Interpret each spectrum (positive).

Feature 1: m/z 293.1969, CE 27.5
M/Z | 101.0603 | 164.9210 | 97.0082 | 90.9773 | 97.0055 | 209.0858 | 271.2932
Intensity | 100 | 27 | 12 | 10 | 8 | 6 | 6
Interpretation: By mass alone: 101.0603 C5H9O2+. Candidate ion formulas, none certain: C14H29O6+, score 0.09. The spectrum may be mixed. It comes off at 2030 s.

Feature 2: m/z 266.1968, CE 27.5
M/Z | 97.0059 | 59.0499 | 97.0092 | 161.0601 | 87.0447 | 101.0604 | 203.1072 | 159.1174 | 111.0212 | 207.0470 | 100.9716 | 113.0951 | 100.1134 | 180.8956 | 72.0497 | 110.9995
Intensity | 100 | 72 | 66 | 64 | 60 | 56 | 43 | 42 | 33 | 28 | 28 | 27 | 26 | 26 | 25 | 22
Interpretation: By mass alone: 59.0499 C3H7O+. The spectrum may be mixed. It comes off at 2063 s.

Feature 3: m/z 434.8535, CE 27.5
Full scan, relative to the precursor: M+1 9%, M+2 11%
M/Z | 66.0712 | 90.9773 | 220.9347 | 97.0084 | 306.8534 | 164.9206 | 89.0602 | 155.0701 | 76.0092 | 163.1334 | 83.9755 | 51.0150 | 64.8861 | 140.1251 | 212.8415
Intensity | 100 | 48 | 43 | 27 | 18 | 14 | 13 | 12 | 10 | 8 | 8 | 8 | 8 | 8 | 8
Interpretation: Reads as inorganic or metal-containing ion. This scan alone may not settle the call. (p = 0.78). It comes off at 2074 s.

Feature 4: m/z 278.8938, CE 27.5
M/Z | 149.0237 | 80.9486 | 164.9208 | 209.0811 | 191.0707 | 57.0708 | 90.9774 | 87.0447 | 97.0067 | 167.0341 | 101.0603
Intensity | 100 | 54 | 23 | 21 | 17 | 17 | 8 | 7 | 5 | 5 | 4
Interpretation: By mass alone: 57.0708 C4H9+. The spectrum may be mixed. It comes off at 2078 s.

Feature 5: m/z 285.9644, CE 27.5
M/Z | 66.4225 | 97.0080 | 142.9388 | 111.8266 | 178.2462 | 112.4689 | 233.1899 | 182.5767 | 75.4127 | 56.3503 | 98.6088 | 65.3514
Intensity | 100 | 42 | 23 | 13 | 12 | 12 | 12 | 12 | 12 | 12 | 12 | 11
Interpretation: Reads as inorganic or metal-containing ion. This scan alone may not settle the call. (p = 0.78) The spectrum may be mixed. It comes off at 2080 s.

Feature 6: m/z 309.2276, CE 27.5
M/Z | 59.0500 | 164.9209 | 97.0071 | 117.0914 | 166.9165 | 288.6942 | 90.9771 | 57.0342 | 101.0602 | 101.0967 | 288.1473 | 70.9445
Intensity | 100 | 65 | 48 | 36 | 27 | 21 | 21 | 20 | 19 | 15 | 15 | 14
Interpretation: [M+H]+ of C15H32O6; best candidate, uncertain: PPG (5), CC(O)COC(C)COC(C)COC(C)COC(C)CO. The spectrum may be mixed. It comes off at 2085 s.

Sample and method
Organism: Homo sapiens
Instrument: Thermo Q Exactive Orbitrap
Preparation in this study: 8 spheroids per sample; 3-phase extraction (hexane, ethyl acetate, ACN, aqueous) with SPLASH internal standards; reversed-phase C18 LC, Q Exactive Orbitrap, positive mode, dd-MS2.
This injection: method: hexane phase; reversed phase C18; positive mode; material: Adipocyte spheroids; strain: TERT-hWA; time: day 12; extract: hexane phase; treatment: adipogenic differentiation cocktail
Project: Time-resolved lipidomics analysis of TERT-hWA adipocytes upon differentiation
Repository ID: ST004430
